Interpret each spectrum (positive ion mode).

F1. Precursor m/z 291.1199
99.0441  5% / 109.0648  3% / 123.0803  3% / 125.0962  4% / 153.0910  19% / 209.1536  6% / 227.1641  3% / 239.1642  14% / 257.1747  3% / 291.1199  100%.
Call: C14H20NaO5+; most likely C14H20O5 as [M+Na]+. No structure assigned. Elutes at 2.1 min.
Peak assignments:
- 99.0441 C5H7O2+ loss of C9H13NaO3
- 109.0648 C7H9O+ loss of C7H11NaO4
- 125.0962 C8H13O+ loss of C6H7NaO4
- 153.0910 C9H13O2+ loss of C5H7NaO3
- 291.1199 precursor

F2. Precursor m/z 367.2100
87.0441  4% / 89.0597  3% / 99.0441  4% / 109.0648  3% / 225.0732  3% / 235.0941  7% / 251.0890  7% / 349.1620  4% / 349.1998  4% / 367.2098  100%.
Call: C20H31O6+; most likely C20H30O6 as [M+H]+. No structure assigned. This scan alone may not settle the call. Elutes at 2.2 min.
Peak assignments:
- 87.0441 C4H7O2+
- 89.0597 C4H9O2+
- 99.0441 C5H7O2+
- 109.0648 C7H9O+
- 349.1998 C20H29O5+ loss of H2O
- 367.2098 precursor

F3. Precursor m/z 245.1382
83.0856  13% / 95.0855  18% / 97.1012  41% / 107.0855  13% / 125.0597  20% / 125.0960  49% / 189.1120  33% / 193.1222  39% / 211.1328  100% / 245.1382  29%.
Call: Composition C12H21O5+; not identified further. Elutes at 2.2 min.
Peak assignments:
- 83.0856 C6H11+ loss of C6H10O5
- 95.0855 C7H11+ loss of C5H10O5
- 97.1012 C7H13+ loss of C5H8O5
- 107.0855 C8H11+ loss of C4H10O5
- 125.0597 C7H9O2+ loss of C5H12O3
- 125.0960 C8H13O+ loss of C4H8O4
- 189.1120 C9H17O4+ loss of C3H4O
- 245.1382 precursor

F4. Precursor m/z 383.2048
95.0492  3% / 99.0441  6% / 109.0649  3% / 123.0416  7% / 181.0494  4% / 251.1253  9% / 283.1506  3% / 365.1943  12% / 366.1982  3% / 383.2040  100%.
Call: C18H32NaO7+; most likely C18H32O7 as [M+Na]+. No structure assigned. Elutes at 2.2 min.
Peak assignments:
- 95.0492 C6H7O+
- 99.0441 C5H7O2+
- 109.0649 C7H9O+
- 123.0416 C5H8NaO2+
- 181.0494 C9H9O4+
- 251.1253 C12H20NaO4+ loss of C6H12O3
- 283.1506 C13H24NaO5+ loss of C5H8O2
- 365.1943 C18H30NaO6+ loss of H2O
- 383.2040 precursor

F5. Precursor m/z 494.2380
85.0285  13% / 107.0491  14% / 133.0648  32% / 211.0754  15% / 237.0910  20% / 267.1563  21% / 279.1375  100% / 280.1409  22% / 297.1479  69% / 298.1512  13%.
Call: C25H36NO9+; most likely C25H32O9 as [M+NH4]+. No structure assigned. Elutes at 2.2 min.
Peak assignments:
- 85.0285 C4H5O2+
- 107.0491 C7H7O+
- 133.0648 C9H9O+
- 211.0754 C14H11O2+
- 237.0910 C16H13O2+
- 297.1479 C19H21O3+ loss of C6H15NO6

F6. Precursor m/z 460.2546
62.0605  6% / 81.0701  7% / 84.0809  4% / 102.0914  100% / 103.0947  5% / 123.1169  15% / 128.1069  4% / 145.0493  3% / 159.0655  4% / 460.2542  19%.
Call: Ion formula probably C22H38NO9+. This scan alone may not settle the call. Elutes at 2.2 min.
Peak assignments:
- 62.0605 C2H8NO+
- 81.0701 C6H9+
- 102.0914 C5H12NO+
- 123.1169 C9H15+
- 128.1069 C7H14NO+
- 460.2542 precursor

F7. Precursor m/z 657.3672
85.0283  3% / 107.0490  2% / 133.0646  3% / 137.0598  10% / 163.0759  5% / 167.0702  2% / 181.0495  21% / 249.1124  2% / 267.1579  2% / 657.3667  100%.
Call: [M+Na]+ of C28H58O15, probably HO-PEG14-OH, OCCOCCOCCOCCOCCOCCOCCOCCOCCOCCOCCOCCOCCOCCO. This scan alone may not settle the call. Elutes at 2.2 min.
Candidates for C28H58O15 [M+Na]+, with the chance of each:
- HO-PEG14-OH, OCCOCCOCCOCCOCCOCCOCCOCCOCCOCCOCCOCCOCCOCCO 0.72
- something else 0.28
Peak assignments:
- 85.0283 C4H5O2+
- 107.0490 C7H7O+
- 133.0646 C9H9O+
- 137.0598 C8H9O2+
- 163.0759 C10H11O2+
- 167.0702 C9H11O3+
- 181.0495 C9H9O4+
- 249.1124 C14H17O4+
- 657.3667 precursor

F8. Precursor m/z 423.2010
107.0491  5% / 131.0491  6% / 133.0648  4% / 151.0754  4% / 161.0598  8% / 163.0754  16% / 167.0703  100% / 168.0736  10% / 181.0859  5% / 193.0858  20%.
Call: [M+H]+ of C22H30O8; best candidate, uncertain: 5,5'-Dimethoxysecoisolariciresinol, COc1cc(CC(CO)C(CO)Cc2cc(OC)c(O)c(OC)c2)cc(OC)c1O. Elutes at 2.2 min.
Candidates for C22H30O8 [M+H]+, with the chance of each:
- 5,5'-Dimethoxysecoisolariciresinol, COc1cc(CC(CO)C(CO)Cc2cc(OC)c(O)c(OC)c2)cc(OC)c1O 0.56
- COc1cc(CC(O)C(O)CC(O)CCc2cc(OC)c(O)c(OC)c2)ccc1O 0.04
- something else 0.40
Peak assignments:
- 107.0491 C7H7O+
- 131.0491 C9H7O+
- 161.0598 C10H9O2+
- 163.0754 C10H11O2+
- 167.0703 C9H11O3+
- 181.0859 C10H13O3+
- 193.0858 C11H13O3+

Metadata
Organism or sample type: Homo sapiens
Acquired on: Q Exactive
Study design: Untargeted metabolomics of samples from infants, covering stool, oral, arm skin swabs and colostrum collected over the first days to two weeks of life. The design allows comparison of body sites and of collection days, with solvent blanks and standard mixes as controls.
Sample: extract: ethanol-water (9:1); material: arm skin swab; method: C18 reverse phase, positive ESI, Q Exactive; time: day 2
Keywords: SEED, untargeted metabolomics, fecal
MassIVE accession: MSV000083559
